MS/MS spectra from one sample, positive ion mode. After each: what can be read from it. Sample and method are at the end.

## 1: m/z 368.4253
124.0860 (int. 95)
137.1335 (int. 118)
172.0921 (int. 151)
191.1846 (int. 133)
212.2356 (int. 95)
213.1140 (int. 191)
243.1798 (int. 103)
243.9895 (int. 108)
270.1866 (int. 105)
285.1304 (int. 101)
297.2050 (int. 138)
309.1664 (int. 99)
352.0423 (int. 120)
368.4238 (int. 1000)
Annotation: Tentative composition C25H54N+. tR 13.1 min.

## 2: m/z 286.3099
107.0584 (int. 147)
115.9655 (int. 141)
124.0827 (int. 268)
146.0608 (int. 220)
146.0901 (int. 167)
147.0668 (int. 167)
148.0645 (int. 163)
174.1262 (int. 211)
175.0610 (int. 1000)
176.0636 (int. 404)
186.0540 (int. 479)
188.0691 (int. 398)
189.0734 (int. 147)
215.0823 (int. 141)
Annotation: No confident formula. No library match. tR 11.5 min.

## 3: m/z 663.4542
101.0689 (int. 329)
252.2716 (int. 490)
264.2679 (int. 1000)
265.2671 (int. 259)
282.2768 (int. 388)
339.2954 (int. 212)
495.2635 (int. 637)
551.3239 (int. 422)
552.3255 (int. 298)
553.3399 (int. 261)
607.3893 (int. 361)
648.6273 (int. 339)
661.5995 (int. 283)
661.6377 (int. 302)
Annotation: Ion formula C42H64O4P+; adduct and structure open. This scan alone may not settle the call. Much of the strong signal is not assigned to this ion. tR 11.1 min.

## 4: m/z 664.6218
93.0835 (int. 79)
252.2682 (int. 208) C17H34N+
264.2673 (int. 1000) C18H34N+
265.2696 (int. 176)
282.2772 (int. 273) C18H36NO+
283.2661 (int. 82)
311.2972 (int. 91)
324.2096 (int. 73)
383.3749 (int. 88)
536.5810 (int. 90)
631.6260 (int. 82)
647.6237 (int. 92)
661.5267 (int. 74)
661.5790 (int. 106)
Annotation: Likely the lipid Cer 42:2;O3 (C42H81NO4, [M+H]+). (p = 0.74). tR 12.1 min.

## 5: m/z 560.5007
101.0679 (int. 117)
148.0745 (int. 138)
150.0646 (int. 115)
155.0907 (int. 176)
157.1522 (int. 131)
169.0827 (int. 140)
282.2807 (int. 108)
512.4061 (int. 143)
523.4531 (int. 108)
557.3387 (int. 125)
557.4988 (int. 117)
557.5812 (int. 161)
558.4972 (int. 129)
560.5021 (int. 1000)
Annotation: Ion formula C34H67NNaO3+; adduct and structure open. This ion alone may not settle the call. tR 13.0 min.

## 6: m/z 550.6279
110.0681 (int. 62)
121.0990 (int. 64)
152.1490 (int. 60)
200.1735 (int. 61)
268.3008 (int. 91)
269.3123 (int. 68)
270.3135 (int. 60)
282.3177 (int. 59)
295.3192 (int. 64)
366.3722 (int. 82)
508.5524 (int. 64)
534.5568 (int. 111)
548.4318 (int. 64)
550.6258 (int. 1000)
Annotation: Tentative composition C38H80N+. tR 11.3 min.

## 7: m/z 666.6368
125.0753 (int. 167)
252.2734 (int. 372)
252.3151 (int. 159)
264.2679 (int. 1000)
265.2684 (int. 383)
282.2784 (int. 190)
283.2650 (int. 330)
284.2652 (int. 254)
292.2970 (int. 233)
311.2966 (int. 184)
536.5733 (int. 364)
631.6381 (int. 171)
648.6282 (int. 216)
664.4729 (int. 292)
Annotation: Tentative composition C42H84NO4+. tR 10.9 min.

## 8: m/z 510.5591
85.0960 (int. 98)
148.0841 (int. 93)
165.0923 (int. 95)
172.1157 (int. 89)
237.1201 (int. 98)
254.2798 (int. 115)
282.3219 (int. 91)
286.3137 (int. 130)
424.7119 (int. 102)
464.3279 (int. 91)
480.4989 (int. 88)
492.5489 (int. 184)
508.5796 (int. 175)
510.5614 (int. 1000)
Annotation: Tentative composition C34H72NO+. This scan alone may not settle the call. tR 13.2 min.

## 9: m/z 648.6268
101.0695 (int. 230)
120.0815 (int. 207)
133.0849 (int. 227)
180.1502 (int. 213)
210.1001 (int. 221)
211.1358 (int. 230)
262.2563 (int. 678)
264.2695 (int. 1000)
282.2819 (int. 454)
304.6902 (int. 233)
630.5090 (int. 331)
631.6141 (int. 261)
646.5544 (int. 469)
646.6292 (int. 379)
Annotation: Ion formula C42H82NO3+; adduct and structure open. This scan alone may not settle the call. Much of the strong signal is not assigned to this ion. tR 11.5 min.

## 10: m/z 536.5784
252.2682 (int. 117) C17H34N+
253.2739 (int. 33)
264.2687 (int. 1000) C18H34N+
265.2710 (int. 165)
282.2783 (int. 212) C18H36NO+
282.3132 (int. 33)
283.2800 (int. 35)
494.5293 (int. 35)
520.5071 (int. 35)
536.5712 (int. 148) precursor
Annotation: Tentative composition C36H74NO+. The call may need more than this one scan. (p = 0.69). tR 13.0 min.
Ranked candidates for C36H73NO [M+H]+: N-octadecyloctadecanamide, CCCCCCCCCCCCCCCCCCNC(=O)CCCCCCCCCCCCCCCCC: 30%; not listed: 70%

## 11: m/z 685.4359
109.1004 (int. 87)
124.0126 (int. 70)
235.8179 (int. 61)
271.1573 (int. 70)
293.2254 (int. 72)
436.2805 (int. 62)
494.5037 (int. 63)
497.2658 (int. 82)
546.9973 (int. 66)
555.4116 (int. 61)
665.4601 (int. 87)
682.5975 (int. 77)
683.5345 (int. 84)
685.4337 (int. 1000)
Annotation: Tentative composition C42H63NaO4P+. This ion alone may not settle the call. tR 11.0 min.

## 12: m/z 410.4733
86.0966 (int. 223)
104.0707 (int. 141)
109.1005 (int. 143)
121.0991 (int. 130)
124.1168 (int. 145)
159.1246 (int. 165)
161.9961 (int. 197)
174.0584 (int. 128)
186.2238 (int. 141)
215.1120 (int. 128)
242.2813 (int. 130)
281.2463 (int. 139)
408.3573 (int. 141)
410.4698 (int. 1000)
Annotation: Tentative composition C28H60N+. This scan alone may not settle the call. Much of the strong signal is not assigned to this ion. tR 12.5 min.

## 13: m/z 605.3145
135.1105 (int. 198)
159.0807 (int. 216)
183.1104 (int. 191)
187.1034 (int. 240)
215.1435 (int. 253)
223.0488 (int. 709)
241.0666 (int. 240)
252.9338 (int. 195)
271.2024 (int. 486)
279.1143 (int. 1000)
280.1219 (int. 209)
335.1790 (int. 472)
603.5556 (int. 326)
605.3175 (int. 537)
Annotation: [M+H]+ of C33H50O6P2; best candidate, uncertain: Bis (2,4-di-tert-butylphenyl) pentaerythritol diphosphite, CC(C)(C)c1ccc(OP2OCC3(CO2)COP(Oc2ccc(C(C)(C)C)cc2C(C)(C)C)OC3)c(C(C)(C)C)c1. tR 11.5 min.

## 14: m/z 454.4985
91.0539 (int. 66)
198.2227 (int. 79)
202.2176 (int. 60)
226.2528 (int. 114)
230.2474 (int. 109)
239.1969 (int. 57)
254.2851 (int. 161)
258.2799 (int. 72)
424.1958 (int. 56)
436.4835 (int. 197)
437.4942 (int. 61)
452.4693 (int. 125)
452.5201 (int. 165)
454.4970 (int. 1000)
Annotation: Tentative composition C30H64NO+. tR 12.9 min.

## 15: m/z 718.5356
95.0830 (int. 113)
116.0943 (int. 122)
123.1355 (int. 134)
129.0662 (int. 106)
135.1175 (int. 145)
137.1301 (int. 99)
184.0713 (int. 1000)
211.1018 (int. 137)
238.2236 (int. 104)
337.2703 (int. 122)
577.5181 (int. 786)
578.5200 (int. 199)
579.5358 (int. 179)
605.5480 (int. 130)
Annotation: Ion formula C39H77NO8P+; adduct and structure open. tR 12.6 min.

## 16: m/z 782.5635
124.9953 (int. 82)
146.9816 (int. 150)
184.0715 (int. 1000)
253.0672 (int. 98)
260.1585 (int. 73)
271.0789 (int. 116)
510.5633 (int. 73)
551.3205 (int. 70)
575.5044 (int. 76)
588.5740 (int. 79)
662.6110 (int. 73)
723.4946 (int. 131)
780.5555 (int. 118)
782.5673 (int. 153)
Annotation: Tentative composition C44H81NO8P+. This scan alone may not settle the call. tR 11.8 min.

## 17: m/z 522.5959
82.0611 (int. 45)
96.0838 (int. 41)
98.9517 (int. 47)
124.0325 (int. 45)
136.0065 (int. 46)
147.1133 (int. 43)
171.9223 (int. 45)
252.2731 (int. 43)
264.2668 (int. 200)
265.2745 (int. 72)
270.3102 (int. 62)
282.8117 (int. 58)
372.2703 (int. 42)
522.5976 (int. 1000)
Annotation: Tentative composition C36H76N+. tR 13.3 min.

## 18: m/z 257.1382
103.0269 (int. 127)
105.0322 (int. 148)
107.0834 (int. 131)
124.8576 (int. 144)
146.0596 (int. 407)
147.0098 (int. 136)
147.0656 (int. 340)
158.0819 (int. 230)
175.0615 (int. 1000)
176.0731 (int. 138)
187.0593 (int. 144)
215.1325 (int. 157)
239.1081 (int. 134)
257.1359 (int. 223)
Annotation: No confident formula. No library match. tR 11.9 min.

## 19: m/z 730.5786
86.0969 (int. 139) C5H12N+
184.0734 (int. 1000)
185.0738 (int. 104)
264.2684 (int. 198) C18H34N+
282.2767 (int. 148)
337.2681 (int. 116)
392.2986 (int. 99)
551.5261 (int. 112)
589.5236 (int. 108)
590.5623 (int. 113) C35H77NO3P+
591.5221 (int. 152)
591.5495 (int. 130)
685.4362 (int. 129)
686.4348 (int. 406)
Annotation: Tentative composition C41H81NO7P+. This scan alone may not settle the call. (p = 0.76). tR 11.4 min.

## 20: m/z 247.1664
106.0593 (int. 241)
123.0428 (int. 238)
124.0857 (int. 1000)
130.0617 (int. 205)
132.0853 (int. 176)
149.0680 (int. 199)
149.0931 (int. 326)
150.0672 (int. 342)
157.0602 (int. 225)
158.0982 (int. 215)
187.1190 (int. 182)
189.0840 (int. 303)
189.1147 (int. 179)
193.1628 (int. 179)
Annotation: Tentative composition C12H19N6+. This scan alone may not settle the call. Much of the strong signal is not assigned to this ion. tR 12.1 min.

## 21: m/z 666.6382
252.2688 (int. 496) C17H34N+
253.2706 (int. 115)
264.2682 (int. 1000) C18H34N+
265.2708 (int. 386)
282.2782 (int. 371) C18H36NO+
283.2614 (int. 323) C18H35O2+
309.2708 (int. 91)
311.2987 (int. 205)
536.5637 (int. 90)
619.6202 (int. 167)
630.6145 (int. 108) C42H80NO2+ loss of 2 H2O
648.6300 (int. 81) C42H82NO3+ loss of H2O
649.6332 (int. 136)
663.6280 (int. 109)
Annotation: Tentatively the lipid Cer 42:1;O3 (C42H83NO4, [M+H]+). (p = 0.64). tR 12.0 min.

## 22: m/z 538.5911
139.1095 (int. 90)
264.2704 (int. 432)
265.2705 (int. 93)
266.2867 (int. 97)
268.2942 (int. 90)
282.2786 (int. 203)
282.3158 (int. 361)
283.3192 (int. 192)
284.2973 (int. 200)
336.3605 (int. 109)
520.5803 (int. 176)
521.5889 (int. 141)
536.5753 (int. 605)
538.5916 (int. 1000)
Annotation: Tentative composition C36H76NO+. tR 12.7 min.

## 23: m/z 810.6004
112.0838 (int. 68)
124.9970 (int. 69)
146.9808 (int. 62)
166.0929 (int. 71)
184.0726 (int. 1000)
185.0750 (int. 83)
186.0784 (int. 65)
272.2601 (int. 82)
274.2700 (int. 68)
551.5068 (int. 132) C38H65NO+•
625.5160 (int. 103)
749.5029 (int. 102)
752.5219 (int. 77) C42H75NO8P+ loss of C4H10
808.5814 (int. 83)
Annotation: Likely the lipid PC 38:4 (C46H84NO8P, [M+H]+). (p = 0.81). tR 13.2 min.

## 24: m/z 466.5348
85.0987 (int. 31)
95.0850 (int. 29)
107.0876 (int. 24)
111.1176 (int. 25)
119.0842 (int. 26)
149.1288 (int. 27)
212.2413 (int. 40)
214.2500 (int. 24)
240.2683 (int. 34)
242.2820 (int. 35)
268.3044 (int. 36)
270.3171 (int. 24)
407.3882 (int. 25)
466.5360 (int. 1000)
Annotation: Tentative composition C32H68N+. tR 12.6 min.

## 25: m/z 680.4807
132.1009 (int. 84)
292.2955 (int. 98)
495.2655 (int. 740) C30H40O4P+
496.2687 (int. 173)
551.3260 (int. 1000) C34H48O4P+
552.3320 (int. 468)
553.3365 (int. 105)
607.3906 (int. 946) C38H56O4P+ loss of C4H11N
608.3945 (int. 319)
609.3983 (int. 124)
663.4554 (int. 497) C42H64O4P+ loss of NH3
664.4548 (int. 207)
665.4506 (int. 139)
678.6405 (int. 106)
Annotation: Tentatively Tris(2,4-di-tert-butylphenyl)phosphate, CC(C)(C)c1ccc(OP(=O)(Oc2ccc(C(C)(C)C)cc2C(C)(C)C)Oc2ccc(C(C)(C)C)cc2C(C)(C)C)c(C(C)(C)C)c1 or a related isomer (C42H63O4P, [M+NH4]+). (p = 0.57). tR 11.1 min.
Ranked candidates for C42H63O4P [M+NH4]+: Tris(2,4-di-tert-butylphenyl)phosphate, CC(C)(C)c1ccc(OP(=O)(Oc2ccc(C(C)(C)C)cc2C(C)(C)C)Oc2ccc(C(C)(C)C)cc2C(C)(C)C)c(C(C)(C)C)c1: 43%; not listed: 57%

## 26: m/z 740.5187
120.9642 (int. 191)
164.0069 (int. 171)
181.0588 (int. 119)
260.1631 (int. 1000)
261.1657 (int. 239)
283.2599 (int. 123)
577.5171 (int. 141)
599.4988 (int. 441) C37H68NaO4+
600.5003 (int. 219)
603.5287 (int. 118) C37H72NaO4+
683.4896 (int. 111)
738.5409 (int. 151)
738.6450 (int. 197)
740.5183 (int. 211) precursor
Annotation: Tentative composition C39H76NNaO8P+. This scan alone may not settle the call. (p = 0.72). tR 13.0 min.

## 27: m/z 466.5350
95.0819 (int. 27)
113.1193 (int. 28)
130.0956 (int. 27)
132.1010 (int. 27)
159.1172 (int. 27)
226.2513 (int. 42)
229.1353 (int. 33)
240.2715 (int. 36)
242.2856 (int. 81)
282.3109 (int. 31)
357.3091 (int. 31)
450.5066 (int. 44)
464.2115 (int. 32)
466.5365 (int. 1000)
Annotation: Tentative composition C32H68N+. tR 12.1 min.

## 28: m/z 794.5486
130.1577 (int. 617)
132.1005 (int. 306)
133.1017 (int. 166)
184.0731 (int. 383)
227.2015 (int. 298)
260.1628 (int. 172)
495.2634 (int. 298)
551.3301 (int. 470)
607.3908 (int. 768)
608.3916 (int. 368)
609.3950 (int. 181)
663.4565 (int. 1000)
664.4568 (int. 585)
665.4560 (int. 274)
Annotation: Low-mass fragments fit 133.1017 C10H13+. No confident formula. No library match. tR 11.2 min.

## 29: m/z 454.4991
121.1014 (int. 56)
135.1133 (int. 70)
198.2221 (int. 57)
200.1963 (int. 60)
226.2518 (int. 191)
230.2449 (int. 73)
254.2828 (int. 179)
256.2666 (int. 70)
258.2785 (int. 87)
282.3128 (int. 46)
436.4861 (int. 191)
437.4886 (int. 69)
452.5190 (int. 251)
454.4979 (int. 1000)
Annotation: Tentative composition C30H64NO+. This scan alone may not settle the call. tR 11.8 min.

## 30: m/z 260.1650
77.0807 (int. 49)
96.0780 (int. 50)
130.0671 (int. 80)
135.0832 (int. 46)
146.0596 (int. 217) C9H8NO+
147.0670 (int. 315) C9H9NO+•
148.0661 (int. 86)
162.0528 (int. 51)
175.0622 (int. 1000) C10H9NO2+•
176.0659 (int. 98)
186.0538 (int. 60)
188.0699 (int. 272) C11H10NO2+ loss of C5H12
189.0739 (int. 82)
260.1645 (int. 571) precursor
Annotation: [M+H]+ of C16H21NO2; probably 2-heptyl-3-hydroxy-4(1H)-Quinolone, CCCCCCCc1nc2ccccc2c(O)c1O or a near isomer. (p = 0.74). tR 12.3 min.
Ranked candidates for C16H21NO2 [M+H]+: 2-heptyl-3-hydroxy-4(1H)-Quinolone, CCCCCCCc1nc2ccccc2c(O)c1O: 43%; not listed: 57%

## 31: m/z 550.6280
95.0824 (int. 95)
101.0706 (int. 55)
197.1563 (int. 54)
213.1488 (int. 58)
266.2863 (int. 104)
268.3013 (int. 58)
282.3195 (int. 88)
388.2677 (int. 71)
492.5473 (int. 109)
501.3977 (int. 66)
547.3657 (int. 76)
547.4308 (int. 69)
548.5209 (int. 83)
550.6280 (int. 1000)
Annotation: Tentative composition C38H80N+. tR 12.9 min.

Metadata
Species named by the depositors: Pseudomonas aeruginosa group
Instrument: maXis
This injection: material: sputum culture in artificial CF medium; health: cystic fibrosis; setting: pH 8
Dataset: WinCF pH Experiments
Accession: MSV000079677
